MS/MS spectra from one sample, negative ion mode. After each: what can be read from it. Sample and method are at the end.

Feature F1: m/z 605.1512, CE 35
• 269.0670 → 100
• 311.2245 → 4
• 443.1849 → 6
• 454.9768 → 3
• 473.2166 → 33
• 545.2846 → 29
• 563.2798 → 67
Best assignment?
Best ion formula, uncertain: C28H29O15-. Some main peaks are unassigned, so the spectrum may be mixed. RT = 87.4 min

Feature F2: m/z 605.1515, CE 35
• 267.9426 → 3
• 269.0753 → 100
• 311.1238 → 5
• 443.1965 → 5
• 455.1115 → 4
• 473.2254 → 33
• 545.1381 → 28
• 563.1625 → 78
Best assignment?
Composition C28H29O15-; not identified further. This scan alone may not settle the call. Some main peaks are unassigned, so the spectrum may be mixed. RT = 87.4 min

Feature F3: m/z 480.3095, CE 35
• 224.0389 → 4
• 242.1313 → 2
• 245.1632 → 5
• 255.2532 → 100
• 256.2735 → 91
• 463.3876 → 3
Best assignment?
Composition C23H47NO7P-; not identified further. This scan alone may not settle the call. Some main peaks are unassigned, so the spectrum may be mixed. RT = 87.5 min

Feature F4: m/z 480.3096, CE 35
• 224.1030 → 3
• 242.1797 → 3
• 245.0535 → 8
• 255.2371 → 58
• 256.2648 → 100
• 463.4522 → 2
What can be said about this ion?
Best ion formula, uncertain: C23H47NO7P-. RT = 87.5 min.
Peak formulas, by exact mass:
  256.2648: C16H34NO-
Possible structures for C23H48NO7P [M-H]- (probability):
  0.16 CCCCCCCCCCCCCCCC(=O)OCC(O)COP(=O)(O)OCCN(C)C
  0.05 CCCCCCCCCCCCCCCC(=O)OC(COCC)COP(=O)(O)OCCN
  0.79 other

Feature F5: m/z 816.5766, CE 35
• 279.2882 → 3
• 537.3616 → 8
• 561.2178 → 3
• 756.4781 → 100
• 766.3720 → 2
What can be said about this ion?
Best ion formula, uncertain: C44H83NO10P-. Some main peaks are unassigned, so the spectrum may be mixed. RT = 87.5 min

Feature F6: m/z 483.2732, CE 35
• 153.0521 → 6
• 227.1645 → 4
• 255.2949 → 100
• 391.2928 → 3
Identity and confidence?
Composition C22H44O9P-; not identified further. This scan alone may not settle the call. Some main peaks are unassigned, so the spectrum may be mixed. RT = 87.6 min

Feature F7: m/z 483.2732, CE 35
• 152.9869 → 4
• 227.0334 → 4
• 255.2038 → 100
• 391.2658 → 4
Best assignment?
Composition C22H44O9P-; not identified further. This scan alone may not settle the call. Some main peaks are unassigned, so the spectrum may be mixed. RT = 87.7 min

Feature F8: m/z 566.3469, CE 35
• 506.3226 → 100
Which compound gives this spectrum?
Best ion formula, uncertain: C27H53NO9P-. This scan alone may not settle the call. RT = 87.8 min

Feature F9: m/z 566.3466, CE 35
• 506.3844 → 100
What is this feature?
Best ion formula, uncertain: C27H53NO9P-. This scan alone may not settle the call. Some main peaks are unassigned, so the spectrum may be mixed. RT = 87.8 min

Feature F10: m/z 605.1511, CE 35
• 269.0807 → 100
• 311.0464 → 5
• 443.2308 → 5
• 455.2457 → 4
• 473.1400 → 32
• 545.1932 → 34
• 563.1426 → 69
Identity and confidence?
Best ion formula, uncertain: C28H29O15-. RT = 87.8 min

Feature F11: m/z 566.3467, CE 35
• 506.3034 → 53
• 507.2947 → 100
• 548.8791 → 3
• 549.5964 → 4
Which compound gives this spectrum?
Best ion formula, uncertain: C27H53NO9P-. RT = 87.9 min

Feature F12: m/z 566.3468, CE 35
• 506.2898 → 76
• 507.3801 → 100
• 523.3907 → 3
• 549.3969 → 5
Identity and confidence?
Best ion formula, uncertain: C27H53NO9P-. RT = 87.9 min

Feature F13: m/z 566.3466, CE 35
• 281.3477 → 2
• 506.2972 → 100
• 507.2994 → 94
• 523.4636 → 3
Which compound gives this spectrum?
Best ion formula, uncertain: C27H53NO9P-. This scan alone may not settle the call. RT = 87.9 min

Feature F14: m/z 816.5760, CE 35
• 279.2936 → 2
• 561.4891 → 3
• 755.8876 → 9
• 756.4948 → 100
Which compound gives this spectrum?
Best ion formula, uncertain: C44H83NO10P-. RT = 88.0 min.
Peak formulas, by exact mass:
  756.4948: C41H73O10P-•

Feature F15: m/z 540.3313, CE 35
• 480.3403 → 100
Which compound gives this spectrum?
Composition C25H51NO9P-; not identified further. This scan alone may not settle the call. Some main peaks are unassigned, so the spectrum may be mixed. RT = 88.0 min

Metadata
Listed for the study as a whole: Petroselinum crispum, blank sample
Acquired on: LTQ-FT (Thermo Fisher Scientific)
This injection: treatment: greenhouse grown, 34S labeled; cultivar: Paramount; organism: Petroselinum crispum; tissue: shoot
Title: LC-MS analysis of parsley
Repository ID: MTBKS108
